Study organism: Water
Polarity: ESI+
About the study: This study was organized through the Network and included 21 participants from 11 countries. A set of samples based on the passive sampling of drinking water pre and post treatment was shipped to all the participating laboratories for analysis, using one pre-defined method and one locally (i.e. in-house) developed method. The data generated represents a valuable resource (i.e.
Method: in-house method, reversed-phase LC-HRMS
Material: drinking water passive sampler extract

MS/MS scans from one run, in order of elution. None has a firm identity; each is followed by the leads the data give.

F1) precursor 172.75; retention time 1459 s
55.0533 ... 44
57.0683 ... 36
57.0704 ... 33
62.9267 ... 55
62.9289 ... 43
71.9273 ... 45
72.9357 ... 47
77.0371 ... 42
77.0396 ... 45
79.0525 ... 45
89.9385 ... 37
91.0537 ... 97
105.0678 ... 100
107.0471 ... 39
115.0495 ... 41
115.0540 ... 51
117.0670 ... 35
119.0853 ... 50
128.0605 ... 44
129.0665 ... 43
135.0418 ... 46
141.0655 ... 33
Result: Formula: undetermined. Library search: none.

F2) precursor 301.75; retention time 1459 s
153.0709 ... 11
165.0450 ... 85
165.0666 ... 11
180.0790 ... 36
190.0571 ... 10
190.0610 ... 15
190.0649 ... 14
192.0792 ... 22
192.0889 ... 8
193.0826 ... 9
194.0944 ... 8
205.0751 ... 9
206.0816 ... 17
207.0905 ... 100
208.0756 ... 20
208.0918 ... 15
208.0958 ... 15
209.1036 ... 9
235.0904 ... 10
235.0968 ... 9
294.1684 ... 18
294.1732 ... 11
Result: Formula: undetermined. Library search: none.

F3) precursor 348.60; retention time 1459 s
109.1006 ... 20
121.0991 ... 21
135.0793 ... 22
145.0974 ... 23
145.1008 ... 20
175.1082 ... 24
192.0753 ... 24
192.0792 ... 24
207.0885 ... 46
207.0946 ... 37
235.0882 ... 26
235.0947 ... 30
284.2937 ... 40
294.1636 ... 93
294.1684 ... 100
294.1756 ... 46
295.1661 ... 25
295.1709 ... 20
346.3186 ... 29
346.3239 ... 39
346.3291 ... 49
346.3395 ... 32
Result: Formula: undetermined. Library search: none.
